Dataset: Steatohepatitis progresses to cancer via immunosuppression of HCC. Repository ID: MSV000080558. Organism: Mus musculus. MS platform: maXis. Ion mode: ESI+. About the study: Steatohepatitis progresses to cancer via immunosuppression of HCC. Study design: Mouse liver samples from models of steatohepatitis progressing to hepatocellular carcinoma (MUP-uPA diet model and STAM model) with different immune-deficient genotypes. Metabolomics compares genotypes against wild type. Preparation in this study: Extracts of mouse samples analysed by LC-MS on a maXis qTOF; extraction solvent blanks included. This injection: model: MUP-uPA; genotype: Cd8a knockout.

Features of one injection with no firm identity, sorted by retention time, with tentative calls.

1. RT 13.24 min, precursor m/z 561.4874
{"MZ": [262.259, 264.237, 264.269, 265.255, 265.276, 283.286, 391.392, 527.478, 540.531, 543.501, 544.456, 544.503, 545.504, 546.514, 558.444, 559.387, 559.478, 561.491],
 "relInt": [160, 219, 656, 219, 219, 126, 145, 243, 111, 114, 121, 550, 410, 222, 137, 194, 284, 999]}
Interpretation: Tentative composition C36H65O4+. A better scan would help confirm this. Some main peaks are unassigned, so the spectrum may be mixed.

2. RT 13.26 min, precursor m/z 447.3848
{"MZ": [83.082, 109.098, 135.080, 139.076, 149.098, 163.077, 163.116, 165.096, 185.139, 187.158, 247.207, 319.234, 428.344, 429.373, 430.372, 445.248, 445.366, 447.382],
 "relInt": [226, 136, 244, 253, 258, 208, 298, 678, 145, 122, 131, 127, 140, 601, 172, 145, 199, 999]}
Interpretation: Precursor loses H2O to 429.373. Tentative composition C29H51O3+. Some main peaks are unassigned, so the spectrum may be mixed.

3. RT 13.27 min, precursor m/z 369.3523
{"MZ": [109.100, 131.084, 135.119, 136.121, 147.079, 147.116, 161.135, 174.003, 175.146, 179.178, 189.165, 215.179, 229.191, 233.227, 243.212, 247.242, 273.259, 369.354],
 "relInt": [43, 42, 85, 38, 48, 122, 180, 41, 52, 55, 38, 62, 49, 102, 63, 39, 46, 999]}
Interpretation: The ion is C27H45+.

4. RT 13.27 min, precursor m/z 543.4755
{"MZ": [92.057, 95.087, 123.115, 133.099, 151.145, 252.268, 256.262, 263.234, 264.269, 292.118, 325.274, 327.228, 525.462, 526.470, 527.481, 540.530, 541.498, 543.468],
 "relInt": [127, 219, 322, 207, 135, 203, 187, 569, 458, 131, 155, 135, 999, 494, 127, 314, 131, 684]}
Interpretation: Precursor loses H2O to 525.462. Fragments with one fitting formula: 95.087 C7H11+. Candidate ion formulas, none certain: C31H63N2O5+ 0.82. Top candidate: [M+H]+ of C31H62N2O5. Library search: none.

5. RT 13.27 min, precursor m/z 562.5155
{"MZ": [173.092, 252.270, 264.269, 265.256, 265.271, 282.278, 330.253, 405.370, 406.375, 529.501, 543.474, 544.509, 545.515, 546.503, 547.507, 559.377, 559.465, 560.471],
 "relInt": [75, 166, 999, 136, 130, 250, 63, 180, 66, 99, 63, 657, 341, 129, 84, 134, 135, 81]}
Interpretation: Likely formula C36H67NO3 ([M+H]+, ion C36H68NO3+).

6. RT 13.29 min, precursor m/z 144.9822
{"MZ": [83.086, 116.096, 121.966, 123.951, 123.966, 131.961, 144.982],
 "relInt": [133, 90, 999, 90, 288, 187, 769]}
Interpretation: Likely inorganic or metal-containing ion.

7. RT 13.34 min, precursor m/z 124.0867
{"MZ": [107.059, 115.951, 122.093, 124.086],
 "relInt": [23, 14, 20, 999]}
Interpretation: Precursor loses NH3 to 107.059. Likely formula C6H9N3 ([M+H]+, ion C6H10N3+).

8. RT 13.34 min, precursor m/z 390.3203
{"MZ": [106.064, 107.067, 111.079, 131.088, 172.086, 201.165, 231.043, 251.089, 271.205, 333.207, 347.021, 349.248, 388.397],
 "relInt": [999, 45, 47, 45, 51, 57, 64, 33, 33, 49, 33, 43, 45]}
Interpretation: Candidate ion formulas, none certain: C21H44NO5+ 0.23. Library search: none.

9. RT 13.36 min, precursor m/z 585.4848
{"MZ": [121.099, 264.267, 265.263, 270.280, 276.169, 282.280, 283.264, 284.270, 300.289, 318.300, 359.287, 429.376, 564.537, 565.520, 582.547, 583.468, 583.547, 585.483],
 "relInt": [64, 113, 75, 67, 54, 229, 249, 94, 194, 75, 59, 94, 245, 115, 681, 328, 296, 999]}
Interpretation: Tentative composition C38H65O4+. A better scan would help confirm this. Some main peaks are unassigned, so the spectrum may be mixed.

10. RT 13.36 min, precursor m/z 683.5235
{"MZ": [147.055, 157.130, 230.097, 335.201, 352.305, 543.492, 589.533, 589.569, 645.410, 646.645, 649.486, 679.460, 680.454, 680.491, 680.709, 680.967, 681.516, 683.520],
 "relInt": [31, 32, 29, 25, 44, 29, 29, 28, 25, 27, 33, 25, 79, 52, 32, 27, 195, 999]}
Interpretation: Formula: undetermined. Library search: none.

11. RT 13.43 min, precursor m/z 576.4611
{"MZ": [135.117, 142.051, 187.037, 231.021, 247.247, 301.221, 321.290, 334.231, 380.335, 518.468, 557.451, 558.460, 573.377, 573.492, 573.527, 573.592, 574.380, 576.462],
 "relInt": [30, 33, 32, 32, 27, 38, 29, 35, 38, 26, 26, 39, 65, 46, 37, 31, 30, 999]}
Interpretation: Tentative composition C33H63NNaO5+. Another ion of the same compound would help confirm this.

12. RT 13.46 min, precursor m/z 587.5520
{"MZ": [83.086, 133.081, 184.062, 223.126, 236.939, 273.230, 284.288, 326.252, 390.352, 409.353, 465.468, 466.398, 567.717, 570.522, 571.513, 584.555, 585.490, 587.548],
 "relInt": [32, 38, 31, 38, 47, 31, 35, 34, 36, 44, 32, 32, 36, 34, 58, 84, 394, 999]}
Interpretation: Tentative composition C36H72N2NaO2+. Another ion of the same compound would help confirm this.

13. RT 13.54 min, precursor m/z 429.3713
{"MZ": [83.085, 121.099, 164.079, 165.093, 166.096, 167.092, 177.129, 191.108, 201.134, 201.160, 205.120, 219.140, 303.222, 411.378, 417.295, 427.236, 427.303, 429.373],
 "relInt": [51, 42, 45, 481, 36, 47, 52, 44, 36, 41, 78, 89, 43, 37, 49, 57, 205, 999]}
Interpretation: Tentative composition C29H49O2+.

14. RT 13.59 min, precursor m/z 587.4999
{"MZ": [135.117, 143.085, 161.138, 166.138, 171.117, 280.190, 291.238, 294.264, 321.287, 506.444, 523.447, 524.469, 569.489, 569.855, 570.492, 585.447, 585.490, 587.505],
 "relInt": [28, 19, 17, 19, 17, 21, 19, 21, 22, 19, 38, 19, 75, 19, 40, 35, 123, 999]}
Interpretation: Precursor loses H2O to 569.489. Tentative composition C38H67O4+. A better scan would help confirm this.

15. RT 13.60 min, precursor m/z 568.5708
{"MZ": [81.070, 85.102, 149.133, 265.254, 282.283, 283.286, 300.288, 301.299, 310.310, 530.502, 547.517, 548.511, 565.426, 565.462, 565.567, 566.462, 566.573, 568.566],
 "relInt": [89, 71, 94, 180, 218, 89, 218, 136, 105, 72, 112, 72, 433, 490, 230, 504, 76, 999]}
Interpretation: Tentative composition C36H74NO3+. A better scan would help confirm this. Some main peaks are unassigned, so the spectrum may be mixed.

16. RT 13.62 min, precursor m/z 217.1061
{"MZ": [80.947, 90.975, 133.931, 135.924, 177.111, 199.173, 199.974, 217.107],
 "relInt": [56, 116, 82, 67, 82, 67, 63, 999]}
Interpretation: Likely inorganic or metal-containing ion. A better scan would help confirm this.

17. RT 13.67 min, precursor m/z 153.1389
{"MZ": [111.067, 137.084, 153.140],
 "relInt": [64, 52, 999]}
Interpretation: Tentative composition C9H17N2+. A better scan would help confirm this.

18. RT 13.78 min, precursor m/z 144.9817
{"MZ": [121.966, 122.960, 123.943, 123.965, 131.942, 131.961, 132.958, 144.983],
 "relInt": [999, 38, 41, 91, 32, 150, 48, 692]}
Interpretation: Likely inorganic or metal-containing ion.

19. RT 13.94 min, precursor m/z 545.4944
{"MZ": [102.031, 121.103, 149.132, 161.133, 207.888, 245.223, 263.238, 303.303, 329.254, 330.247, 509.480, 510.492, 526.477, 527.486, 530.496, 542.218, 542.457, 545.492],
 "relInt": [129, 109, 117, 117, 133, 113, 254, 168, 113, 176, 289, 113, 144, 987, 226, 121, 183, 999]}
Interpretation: Precursor loses H2O to 527.486. Tentative composition C36H65O3+.

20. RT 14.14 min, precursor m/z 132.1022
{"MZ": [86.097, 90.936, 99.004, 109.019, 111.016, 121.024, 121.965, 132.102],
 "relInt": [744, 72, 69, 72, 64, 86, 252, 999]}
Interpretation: Precursor loses CH2O2 to 86.097. Likely formula C6H13NO2 ([M+H]+, ion C6H14NO2+). Class: Carboxylic acids and derivatives. A better scan would help confirm this.
Possible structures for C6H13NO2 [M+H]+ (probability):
- Leucine, CC(C)CC(N)C(=O)O (23%)
- Isoleucine, CCC(C)C(N)C(=O)O (5%)
- not listed (72%)

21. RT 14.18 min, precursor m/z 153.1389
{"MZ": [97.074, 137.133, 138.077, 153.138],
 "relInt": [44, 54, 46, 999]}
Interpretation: Tentative composition C9H17N2+. A better scan would help confirm this.

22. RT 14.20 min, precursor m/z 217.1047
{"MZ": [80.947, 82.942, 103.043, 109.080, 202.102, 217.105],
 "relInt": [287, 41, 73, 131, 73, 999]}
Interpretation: Likely inorganic or metal-containing ion. A better scan would help confirm this.

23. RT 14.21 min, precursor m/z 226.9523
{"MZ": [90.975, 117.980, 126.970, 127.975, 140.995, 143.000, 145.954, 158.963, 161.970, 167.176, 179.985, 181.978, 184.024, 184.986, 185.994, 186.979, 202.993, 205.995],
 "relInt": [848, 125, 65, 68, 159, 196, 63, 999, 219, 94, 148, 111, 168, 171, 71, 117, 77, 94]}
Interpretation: Probably not a sample metabolite as such: salt cluster ion, C3H3O6Na4+. A better scan would help confirm this.

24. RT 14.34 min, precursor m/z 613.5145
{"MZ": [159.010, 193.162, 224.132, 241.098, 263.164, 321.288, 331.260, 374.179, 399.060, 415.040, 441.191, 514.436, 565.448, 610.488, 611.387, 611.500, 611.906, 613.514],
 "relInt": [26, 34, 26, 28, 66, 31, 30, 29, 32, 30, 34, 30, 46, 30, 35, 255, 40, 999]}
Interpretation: Tentative composition C40H69O4+. A better scan would help confirm this.

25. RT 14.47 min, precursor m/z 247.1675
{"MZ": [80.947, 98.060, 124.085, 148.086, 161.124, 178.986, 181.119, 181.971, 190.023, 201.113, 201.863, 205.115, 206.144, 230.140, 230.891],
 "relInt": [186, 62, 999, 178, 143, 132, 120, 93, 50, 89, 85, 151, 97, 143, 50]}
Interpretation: Precursor loses NH3 to 230.140. Tentative composition C12H19N6+. A better scan would help confirm this.
